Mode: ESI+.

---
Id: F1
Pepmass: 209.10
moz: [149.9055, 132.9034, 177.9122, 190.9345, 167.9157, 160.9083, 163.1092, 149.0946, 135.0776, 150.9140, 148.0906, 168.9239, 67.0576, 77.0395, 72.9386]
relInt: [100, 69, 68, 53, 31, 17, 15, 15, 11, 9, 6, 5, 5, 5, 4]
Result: Likely inorganic or metal-containing ion. RT = 551 s

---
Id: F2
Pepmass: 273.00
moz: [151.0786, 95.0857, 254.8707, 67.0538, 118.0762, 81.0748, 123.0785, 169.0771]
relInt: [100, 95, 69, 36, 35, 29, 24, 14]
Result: Likely inorganic or metal-containing ion. This scan alone may not settle the call. RT = 552 s

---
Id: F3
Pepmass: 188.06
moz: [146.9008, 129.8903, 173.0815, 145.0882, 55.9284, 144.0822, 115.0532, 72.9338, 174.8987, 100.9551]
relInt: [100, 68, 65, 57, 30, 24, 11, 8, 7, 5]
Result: Likely inorganic or metal-containing ion. This scan alone may not settle the call. RT = 552 s

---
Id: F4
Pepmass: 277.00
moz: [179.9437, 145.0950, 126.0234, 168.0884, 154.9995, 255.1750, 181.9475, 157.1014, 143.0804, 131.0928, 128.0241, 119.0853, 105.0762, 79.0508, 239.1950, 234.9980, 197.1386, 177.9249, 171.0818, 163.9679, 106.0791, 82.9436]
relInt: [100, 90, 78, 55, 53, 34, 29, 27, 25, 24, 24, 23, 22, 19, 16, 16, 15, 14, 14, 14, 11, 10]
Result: Likely inorganic or metal-containing ion. This scan alone may not settle the call. RT = 551 s

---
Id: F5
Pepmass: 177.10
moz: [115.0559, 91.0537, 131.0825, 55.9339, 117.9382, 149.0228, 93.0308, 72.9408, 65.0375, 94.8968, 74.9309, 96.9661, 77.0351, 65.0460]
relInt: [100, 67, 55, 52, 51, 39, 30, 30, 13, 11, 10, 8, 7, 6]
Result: Likely inorganic or metal-containing ion. This scan alone may not settle the call. RT = 551 s

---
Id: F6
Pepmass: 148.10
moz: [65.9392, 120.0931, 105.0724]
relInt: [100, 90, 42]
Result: Likely inorganic or metal-containing ion. This scan alone may not settle the call. RT = 552 s

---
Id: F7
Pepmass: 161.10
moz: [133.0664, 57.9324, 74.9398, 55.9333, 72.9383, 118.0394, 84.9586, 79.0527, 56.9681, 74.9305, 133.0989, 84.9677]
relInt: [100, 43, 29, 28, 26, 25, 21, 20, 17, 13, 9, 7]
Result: Likely inorganic or metal-containing ion. This scan alone may not settle the call. RT = 550 s

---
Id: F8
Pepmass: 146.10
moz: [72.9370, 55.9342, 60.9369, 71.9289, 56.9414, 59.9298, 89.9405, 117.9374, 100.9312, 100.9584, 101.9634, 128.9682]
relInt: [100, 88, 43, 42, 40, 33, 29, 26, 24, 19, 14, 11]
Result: Likely inorganic or metal-containing ion. RT = 550 s

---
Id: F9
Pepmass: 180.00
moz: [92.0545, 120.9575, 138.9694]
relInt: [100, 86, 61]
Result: Likely inorganic or metal-containing ion. This scan alone may not settle the call. RT = 551 s

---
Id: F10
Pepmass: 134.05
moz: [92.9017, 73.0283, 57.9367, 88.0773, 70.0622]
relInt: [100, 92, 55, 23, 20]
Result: Likely inorganic or metal-containing ion. This scan alone may not settle the call. RT = 552 s

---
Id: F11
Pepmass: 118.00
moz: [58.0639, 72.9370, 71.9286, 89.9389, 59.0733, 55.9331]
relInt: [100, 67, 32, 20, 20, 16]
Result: Likely inorganic or metal-containing ion. RT = 551 s

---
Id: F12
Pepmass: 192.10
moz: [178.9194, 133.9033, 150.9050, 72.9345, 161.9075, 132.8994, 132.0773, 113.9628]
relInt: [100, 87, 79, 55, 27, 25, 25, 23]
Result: Likely inorganic or metal-containing ion. RT = 550 s

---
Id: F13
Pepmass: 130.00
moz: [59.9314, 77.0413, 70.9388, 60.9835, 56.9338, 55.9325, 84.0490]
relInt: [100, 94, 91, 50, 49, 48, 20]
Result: Likely inorganic or metal-containing ion. RT = 551 s

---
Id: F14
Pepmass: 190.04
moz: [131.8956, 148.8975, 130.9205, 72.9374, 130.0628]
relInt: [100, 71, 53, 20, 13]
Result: Likely inorganic or metal-containing ion. This scan alone may not settle the call. RT = 552 s

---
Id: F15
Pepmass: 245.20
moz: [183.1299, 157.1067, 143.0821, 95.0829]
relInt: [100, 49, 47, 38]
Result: Likely inorganic or metal-containing ion. This scan alone may not settle the call. RT = 551 s

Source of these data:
Organism: Mus musculus
MS platform: ABI Sciex 5600 TripleTOF
Preparation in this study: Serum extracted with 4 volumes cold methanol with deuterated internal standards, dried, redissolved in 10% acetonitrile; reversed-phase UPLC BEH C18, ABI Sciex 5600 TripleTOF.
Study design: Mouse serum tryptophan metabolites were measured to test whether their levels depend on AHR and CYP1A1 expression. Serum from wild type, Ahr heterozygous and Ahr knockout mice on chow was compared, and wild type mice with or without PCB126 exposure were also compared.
This injection: treatment: none (chow diet); genotype: Ahr knockout (Ahr-/-); material: serum; chromatography: Reversed phase; ACQUITY UPLC BEH C18 (100 x 2.1mm,1.7um)
Study: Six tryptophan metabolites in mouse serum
